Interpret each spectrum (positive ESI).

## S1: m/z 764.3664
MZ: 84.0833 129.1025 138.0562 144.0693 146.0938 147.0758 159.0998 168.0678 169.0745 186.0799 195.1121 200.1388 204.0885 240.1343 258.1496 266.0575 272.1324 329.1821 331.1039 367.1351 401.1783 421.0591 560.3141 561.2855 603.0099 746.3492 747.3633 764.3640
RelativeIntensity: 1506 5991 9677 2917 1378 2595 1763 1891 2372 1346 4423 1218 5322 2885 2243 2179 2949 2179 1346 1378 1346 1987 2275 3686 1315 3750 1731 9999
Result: Precursor loses C8H13NO5 to 561.2855. Small ions: 138.0562 C7H8NO2+. No formula scored well. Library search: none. RT = 149 s

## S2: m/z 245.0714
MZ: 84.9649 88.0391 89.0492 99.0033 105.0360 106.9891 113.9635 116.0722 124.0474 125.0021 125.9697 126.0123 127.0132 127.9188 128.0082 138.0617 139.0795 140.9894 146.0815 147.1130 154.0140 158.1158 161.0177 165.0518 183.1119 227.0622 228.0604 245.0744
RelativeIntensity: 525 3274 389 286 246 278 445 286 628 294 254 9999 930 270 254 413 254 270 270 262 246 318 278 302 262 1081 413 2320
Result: Likely formula C8H12N4O3S ([M+H]+, ion C8H13N4O3S+). RT = 151 s.
Peaks:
  88.0391 C3H6NO2+
  126.0123 C4H4N3S+

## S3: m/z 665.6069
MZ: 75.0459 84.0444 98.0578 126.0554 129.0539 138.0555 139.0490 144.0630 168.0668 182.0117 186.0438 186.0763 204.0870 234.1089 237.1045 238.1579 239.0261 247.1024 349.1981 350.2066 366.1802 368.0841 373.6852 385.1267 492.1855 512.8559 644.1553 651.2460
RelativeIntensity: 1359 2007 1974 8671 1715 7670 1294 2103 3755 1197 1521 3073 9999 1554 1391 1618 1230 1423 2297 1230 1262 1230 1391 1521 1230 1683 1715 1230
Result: Small ions: 168.0668 C8H10NO3+, 138.0555 C7H8NO2+, 126.0554 C6H8NO2+, 84.0444 C4H6NO+. No formula scored well. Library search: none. RT = 153 s

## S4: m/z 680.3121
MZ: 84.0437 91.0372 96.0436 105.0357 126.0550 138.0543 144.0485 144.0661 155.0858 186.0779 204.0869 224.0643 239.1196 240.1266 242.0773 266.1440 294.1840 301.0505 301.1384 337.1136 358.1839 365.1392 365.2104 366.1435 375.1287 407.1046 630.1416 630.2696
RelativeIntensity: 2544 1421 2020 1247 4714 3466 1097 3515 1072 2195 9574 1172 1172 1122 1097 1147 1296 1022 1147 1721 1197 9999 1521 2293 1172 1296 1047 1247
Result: Small ions: 155.0858 C12H11+, 144.0661 C6H10NO3+. No formula scored well. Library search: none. RT = 157 s

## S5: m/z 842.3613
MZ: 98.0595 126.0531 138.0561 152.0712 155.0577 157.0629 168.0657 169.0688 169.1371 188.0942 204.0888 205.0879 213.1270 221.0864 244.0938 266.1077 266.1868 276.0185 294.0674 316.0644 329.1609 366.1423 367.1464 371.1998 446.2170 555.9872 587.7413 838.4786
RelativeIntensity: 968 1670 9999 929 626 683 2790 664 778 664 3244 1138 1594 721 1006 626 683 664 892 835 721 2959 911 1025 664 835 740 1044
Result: Ion formula probably C43H56NO16+. RT = 157 s.
Peaks:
  98.0595 C5H8NO+
  138.0561 C7H8NO2+
  152.0712 C8H10NO2+
  168.0657 C8H10NO3+
  213.1270 C15H17O+
  244.0938 C11H16O6+•
  294.0674 C6H16NO12+
  329.1609 C16H25O7+
  366.1423 C14H24NO10+
  371.1998 C26H27O2+
  446.2170 C24H32NO7+

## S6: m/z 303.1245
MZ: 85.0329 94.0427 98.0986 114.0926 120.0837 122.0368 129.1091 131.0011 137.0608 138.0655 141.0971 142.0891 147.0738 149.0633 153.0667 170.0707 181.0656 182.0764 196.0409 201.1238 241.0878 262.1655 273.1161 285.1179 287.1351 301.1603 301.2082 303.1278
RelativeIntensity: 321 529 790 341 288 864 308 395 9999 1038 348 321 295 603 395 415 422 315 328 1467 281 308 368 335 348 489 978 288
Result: Ion formula probably C17H19O5+. RT = 163 s.
Peaks:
  137.0608 C8H9O2+
  181.0656 C13H9O+

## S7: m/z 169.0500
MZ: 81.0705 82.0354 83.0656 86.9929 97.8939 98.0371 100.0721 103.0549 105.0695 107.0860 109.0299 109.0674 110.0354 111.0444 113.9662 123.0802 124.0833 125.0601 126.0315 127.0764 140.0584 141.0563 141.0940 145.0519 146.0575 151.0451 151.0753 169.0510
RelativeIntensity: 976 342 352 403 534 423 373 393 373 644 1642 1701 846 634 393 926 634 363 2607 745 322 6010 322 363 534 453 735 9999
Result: Likely formula C8H8O4 ([M+H]+, ion C8H9O4+). RT = 165 s

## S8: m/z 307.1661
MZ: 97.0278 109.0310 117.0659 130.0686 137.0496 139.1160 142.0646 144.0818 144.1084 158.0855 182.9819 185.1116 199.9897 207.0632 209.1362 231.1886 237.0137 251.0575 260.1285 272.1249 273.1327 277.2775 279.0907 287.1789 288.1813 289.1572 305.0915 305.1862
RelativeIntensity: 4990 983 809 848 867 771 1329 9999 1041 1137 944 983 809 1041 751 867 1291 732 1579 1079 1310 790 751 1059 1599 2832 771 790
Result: Ion formula probably C16H23N2O4+. RT = 165 s.
Peaks:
  97.0278 C5H5O2+
  117.0659 C4H9N2O2+
  142.0646 C10H8N+
  144.0818 C10H10N+
  260.1285 C15H18NO3+ (CH5NO lost)

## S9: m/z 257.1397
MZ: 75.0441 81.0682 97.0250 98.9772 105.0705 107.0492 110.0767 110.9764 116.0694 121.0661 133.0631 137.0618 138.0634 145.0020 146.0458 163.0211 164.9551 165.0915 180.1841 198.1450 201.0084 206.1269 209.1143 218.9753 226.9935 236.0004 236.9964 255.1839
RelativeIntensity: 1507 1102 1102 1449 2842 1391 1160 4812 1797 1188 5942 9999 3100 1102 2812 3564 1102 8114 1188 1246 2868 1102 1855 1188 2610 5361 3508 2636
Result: Ion formula probably C13H21O5+. This scan alone may not settle the call. Some main peaks are unassigned, so the spectrum may be mixed. RT = 166 s

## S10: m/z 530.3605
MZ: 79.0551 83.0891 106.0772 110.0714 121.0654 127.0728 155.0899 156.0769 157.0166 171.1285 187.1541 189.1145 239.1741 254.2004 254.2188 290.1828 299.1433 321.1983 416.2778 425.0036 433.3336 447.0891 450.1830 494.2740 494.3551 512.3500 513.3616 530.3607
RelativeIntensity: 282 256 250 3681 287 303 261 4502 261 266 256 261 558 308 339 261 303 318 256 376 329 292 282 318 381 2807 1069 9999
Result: Tentatively His-CDCA, CC(CCC(=O)NC(Cc1cnc[nH]1)C(=O)O)C1CCC2C3C(O)CC4CC(O)CCC4(C)C3CCC12C or a related isomer (C30H47N3O5, [M+H]+). RT = 202 s.
Chance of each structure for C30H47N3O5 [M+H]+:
  0.10 His-CDCA, CC(CCC(=O)NC(Cc1cnc[nH]1)C(=O)O)C1CCC2C3C(O)CC4CC(O)CCC4(C)C3CCC12C
  0.90 something else
Peaks:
  79.0551 C6H7+
  110.0714 C5H8N3+
  121.0654 C8H9O+
  156.0769 C6H10N3O2+
  433.3336 C27H45O4+ (C3H3N3O lost)
  512.3500 C30H46N3O4+ (H2O lost)
  530.3607 precursor

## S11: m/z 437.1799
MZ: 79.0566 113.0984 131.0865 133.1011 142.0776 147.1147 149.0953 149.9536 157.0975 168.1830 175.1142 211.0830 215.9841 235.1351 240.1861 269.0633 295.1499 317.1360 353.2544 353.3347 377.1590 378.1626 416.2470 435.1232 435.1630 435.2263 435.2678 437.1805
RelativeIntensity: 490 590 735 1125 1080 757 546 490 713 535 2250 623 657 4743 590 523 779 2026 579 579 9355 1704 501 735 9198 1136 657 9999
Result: Likely formula C20H30O9 ([M+Na]+, ion C20H30NaO9+). RT = 217 s

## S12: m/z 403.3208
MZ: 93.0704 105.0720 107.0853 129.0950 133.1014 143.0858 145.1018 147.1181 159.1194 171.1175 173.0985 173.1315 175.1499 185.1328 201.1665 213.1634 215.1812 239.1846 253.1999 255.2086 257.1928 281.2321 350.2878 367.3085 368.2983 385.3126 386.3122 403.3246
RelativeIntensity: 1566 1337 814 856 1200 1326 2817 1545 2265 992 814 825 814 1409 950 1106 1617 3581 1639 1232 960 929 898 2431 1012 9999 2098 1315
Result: Ion formula C26H43O3+; adduct and structure open. This scan alone may not settle the call. RT = 227 s.
Peaks:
  93.0704 C7H9+
  107.0853 C8H11+
  133.1014 C10H13+
  143.0858 C11H11+
  145.1018 C11H13+
  147.1181 C11H15+
  171.1175 C13H15+
  185.1328 C14H17+
  213.1634 C16H21+
  385.3126 C26H41O2+ (H2O lost)
  403.3246 precursor

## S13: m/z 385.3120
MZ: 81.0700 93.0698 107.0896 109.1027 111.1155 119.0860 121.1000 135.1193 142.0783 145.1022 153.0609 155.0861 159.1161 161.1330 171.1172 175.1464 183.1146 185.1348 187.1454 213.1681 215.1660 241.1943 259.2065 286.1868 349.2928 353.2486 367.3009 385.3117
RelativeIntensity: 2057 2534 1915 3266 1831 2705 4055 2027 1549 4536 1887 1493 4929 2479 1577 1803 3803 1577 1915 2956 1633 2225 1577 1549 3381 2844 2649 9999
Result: Ion formula probably C26H41O2+. RT = 228 s

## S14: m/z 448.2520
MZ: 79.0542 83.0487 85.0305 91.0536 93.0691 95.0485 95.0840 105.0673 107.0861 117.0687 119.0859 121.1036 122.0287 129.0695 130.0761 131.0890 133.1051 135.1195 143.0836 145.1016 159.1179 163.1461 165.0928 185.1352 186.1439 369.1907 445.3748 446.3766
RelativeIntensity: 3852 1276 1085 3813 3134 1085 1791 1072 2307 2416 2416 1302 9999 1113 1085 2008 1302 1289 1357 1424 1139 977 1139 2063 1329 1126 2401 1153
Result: Ion formula probably C25H38NO4S+. This scan alone may not settle the call. RT = 270 s

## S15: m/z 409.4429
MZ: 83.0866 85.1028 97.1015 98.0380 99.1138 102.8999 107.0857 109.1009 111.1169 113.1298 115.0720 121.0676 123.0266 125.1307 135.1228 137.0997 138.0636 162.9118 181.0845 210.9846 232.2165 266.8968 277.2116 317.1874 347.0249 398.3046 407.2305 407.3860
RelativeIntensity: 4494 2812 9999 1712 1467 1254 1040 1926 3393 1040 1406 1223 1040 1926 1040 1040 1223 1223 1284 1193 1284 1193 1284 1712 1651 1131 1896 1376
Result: Small ions: 111.1169 C8H15+, 109.1009 C8H13+, 107.0857 C8H11+, 97.1015 C7H13+, 83.0866 C6H11+. Formula candidates: C28H57O+ 0.32. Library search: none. RT = 534 s

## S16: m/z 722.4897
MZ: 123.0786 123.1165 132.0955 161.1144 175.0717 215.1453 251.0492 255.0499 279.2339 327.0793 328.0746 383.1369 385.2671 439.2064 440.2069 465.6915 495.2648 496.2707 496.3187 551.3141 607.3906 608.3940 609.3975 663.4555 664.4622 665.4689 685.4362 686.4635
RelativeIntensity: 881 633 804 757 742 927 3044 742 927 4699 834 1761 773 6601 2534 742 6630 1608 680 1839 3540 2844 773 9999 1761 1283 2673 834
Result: Ion formula probably C44H69NO5P+. RT = 538 s.
Peaks:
  123.1165 C9H15+
  279.2339 C18H31O2+
  327.0793 C18H16O4P+
  328.0746 C17H15NO4P+
  439.2064 C26H32O4P+
  495.2648 C30H40O4P+
  496.3187 C27H47NO5P+
  607.3906 C38H56O4P+
  663.4555 C42H64O4P+ (C2H5NO lost)
  664.4622 C42H65O4P+•
  665.4689 C42H66O4P+ (C2H3NO lost)

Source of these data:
Source: Homo sapiens
Instrument: maXis
Study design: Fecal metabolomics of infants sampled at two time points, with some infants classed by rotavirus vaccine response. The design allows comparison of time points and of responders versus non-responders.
Extract: ethanol extraction
Clinical group: rotavirus vaccine non-responder
Material: stool
Recent antibiotic use: <1 month
Title: CMI - UVA Fecal Metabolomics 10.11.2018
